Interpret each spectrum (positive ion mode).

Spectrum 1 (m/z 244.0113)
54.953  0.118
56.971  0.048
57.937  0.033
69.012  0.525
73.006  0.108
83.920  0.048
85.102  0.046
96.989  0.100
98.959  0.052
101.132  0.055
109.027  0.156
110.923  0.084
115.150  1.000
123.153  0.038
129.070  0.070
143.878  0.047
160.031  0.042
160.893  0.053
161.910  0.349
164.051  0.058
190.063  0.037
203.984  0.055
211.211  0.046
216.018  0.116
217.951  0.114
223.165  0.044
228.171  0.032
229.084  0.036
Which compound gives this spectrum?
No confident match or formula. tR 0.6 min.

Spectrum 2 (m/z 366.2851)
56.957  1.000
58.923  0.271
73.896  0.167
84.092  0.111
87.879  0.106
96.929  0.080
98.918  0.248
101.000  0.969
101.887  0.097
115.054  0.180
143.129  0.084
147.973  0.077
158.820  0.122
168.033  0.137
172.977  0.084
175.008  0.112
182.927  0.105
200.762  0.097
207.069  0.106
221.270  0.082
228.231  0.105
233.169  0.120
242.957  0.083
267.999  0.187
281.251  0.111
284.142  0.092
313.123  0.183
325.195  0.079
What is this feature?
No confident match or formula. tR 0.6 min.

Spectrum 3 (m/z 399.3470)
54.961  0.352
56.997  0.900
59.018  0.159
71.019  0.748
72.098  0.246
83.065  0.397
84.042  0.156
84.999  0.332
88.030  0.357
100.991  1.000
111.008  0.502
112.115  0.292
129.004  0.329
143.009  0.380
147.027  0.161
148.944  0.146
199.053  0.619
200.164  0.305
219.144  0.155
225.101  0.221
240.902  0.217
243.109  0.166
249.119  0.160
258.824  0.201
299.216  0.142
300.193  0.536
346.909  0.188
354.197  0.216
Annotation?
Tentative composition C24H47O4+. Much of the strong signal is not assigned to this ion. tR 0.6 min.

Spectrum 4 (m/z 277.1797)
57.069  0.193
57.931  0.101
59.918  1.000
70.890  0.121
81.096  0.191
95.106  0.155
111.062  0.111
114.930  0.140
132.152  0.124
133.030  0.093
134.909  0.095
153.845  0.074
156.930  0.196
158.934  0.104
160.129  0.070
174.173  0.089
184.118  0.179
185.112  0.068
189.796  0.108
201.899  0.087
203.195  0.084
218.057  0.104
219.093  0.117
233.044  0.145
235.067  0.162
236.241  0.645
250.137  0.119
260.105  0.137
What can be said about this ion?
Tentative composition C17H25O3+. Much of the strong signal is not assigned to this ion. tR 0.6 min.

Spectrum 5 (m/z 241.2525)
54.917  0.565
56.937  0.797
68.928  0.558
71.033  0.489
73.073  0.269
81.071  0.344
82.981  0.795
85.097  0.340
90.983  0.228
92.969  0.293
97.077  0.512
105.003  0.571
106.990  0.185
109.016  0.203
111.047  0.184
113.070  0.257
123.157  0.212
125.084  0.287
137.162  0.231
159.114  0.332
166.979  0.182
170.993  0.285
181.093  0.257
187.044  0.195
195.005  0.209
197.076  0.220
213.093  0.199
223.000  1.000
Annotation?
No confident match or formula. tR 0.6 min.

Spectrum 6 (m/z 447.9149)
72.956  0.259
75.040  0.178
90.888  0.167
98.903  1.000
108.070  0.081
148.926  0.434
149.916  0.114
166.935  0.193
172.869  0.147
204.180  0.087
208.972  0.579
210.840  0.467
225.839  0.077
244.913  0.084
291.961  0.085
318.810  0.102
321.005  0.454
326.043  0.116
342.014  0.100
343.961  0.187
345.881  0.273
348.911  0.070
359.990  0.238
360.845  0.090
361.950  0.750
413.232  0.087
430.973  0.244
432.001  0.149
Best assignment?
Reads as inorganic or metal-containing ion. Confidence 0.65. tR 0.6 min.

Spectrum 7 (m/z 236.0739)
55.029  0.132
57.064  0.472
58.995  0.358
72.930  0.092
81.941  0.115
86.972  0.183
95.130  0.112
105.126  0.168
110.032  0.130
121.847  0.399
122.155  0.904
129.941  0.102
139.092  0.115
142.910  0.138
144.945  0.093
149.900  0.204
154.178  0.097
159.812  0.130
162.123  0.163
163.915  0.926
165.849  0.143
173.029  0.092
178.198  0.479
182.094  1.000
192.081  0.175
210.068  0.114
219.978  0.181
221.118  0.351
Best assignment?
Unassigned. tR 0.6 min.

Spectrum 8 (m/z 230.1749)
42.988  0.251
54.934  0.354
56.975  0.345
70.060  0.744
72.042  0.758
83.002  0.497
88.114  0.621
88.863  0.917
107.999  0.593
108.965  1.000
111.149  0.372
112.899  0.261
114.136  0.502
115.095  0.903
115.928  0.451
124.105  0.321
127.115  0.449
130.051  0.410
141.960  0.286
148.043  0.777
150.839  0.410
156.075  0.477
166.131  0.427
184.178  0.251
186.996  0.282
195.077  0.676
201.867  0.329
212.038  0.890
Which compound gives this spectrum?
Tentative composition C12H24NO3+. tR 0.6 min.

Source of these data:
Organism: Homo sapiens
Acquired on: Orbitrap Eclipse
Study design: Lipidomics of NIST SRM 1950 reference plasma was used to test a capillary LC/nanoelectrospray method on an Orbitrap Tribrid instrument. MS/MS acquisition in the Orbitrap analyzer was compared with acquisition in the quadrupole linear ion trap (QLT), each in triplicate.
Run details: method: MS/MS in quadrupole linear ion trap; material: plasma (NIST SRM 1950 reference material)
Dataset: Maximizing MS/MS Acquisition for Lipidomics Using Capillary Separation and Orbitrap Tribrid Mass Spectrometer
Keywords: lipidomics, nanoLC, tribrid instrument
